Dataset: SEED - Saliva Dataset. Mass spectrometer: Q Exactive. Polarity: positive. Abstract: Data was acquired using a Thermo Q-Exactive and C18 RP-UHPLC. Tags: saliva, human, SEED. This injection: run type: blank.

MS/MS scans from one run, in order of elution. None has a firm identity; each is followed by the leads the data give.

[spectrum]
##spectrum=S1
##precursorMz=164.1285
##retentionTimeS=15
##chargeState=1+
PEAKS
164.1286 10000 "precursor"
155.9652 78
139.9801 97
132.0807 98
122.9527 98
120.1022 1753 "C5H14NO2+ (loss of C2H4O)"
102.0915 1171 "C5H12NO+ (loss of C2H6O2)"
90.9477 90
84.0814 63
58.0657 337 "C3H8N+"
Result: [M]+ of C7H18NO3, probably tris(2-hydroxyethyl)-methylazanium, C[N+](CCO)(CCO)CCO. Class: Organonitrogen compounds. (p = 0.72).
Structure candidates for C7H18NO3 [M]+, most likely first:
tris(2-hydroxyethyl)-methylazanium, C[N+](CCO)(CCO)CCO, p=72%
none of these, p=28%

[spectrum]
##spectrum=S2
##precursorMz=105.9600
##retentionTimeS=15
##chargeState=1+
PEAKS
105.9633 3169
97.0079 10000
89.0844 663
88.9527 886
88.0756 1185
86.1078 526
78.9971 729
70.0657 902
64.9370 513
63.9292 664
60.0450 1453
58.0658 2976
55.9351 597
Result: Unknown.

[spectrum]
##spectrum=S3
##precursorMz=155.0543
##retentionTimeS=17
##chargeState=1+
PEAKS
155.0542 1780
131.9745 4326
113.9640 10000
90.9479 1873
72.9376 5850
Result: Likely inorganic or metal-containing ion. (p = 0.80)

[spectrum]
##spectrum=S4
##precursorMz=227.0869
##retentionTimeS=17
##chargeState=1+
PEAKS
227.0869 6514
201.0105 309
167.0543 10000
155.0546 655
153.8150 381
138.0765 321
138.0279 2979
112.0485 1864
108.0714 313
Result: Likely siloxane background ion. (p = 0.95)

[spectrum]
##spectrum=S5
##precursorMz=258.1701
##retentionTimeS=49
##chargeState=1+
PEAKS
258.1703 10000 "precursor"
123.1169 3074 "C9H15+"
96.9051 569
58.0657 9390 "C3H8N+"
Result: Ion formula probably C13H24NO4+. (p = 0.81).
Structure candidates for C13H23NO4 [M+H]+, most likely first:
4-oxo-4-(2,2,6,6-tetramethylpiperidin-4-yl)oxybutanoic acid, CC1(C)CC(OC(=O)CCC(=O)O)CC(C)(C)N1, p=28%
COC(=O)CC(=O)OC1CC(C)(C)NC(C)(C)C1, p=5%
C=CCN(C(=O)OC(C)(C)C)C(=O)OC(C)(C)C, p=4%
none of these, p=63%

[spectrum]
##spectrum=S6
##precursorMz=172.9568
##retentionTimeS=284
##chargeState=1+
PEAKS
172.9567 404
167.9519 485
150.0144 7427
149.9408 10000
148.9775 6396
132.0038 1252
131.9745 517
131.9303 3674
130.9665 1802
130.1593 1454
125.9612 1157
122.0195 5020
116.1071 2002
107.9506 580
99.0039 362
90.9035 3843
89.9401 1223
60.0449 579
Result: Likely inorganic or metal-containing ion. (p = 0.80)

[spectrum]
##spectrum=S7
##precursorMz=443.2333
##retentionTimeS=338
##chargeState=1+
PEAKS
443.2344 10000 "precursor"
415.2025 4277 "C26H27N2O3+ (loss of C2H4)"
347.9753 556
297.2795 596
202.9211 527
173.8908 557
118.1153 541
81.1159 546
58.9011 551
Result: Ion formula probably C28H31N2O3+. (p = 0.76)

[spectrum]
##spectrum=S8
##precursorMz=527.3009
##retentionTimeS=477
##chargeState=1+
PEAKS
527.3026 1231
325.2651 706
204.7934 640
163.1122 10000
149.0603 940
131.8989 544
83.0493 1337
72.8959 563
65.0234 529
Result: Tentative formulas, best first: C31H43O7+, score 0.41.

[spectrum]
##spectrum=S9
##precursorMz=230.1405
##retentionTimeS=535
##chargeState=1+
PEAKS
230.1416 10000 "precursor"
190.1228 579
148.0870 1255 "C8H10N3+ (loss of C4H6N2)"
59.8995 478
Result: Likely formula C12H15N5 ([M+H]+, ion C12H16N5+). A better scan would help confirm this. (p = 0.86).
Structure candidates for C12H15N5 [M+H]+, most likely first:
Cc1cc(Nc2cc(C)nc(C)n2)nc(C)n1, p=29%
none of these, p=71%

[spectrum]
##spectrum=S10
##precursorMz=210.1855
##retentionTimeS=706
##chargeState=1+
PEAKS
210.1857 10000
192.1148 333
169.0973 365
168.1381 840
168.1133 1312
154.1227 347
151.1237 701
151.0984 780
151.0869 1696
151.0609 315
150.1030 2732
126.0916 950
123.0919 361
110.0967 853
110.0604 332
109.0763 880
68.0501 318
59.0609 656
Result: Ion formula probably C13H24NO+. A better scan would help confirm this.

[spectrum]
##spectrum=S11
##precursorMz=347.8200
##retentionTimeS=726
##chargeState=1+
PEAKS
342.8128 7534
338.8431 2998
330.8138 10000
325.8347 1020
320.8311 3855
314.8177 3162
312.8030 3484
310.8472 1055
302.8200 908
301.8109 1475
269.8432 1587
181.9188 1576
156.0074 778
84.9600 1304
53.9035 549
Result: Likely inorganic or metal-containing ion. (p = 0.80)

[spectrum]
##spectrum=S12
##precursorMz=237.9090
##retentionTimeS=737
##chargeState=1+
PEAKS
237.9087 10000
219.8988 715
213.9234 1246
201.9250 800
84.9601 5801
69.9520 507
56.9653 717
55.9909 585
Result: Likely inorganic or metal-containing ion. (p = 0.80)
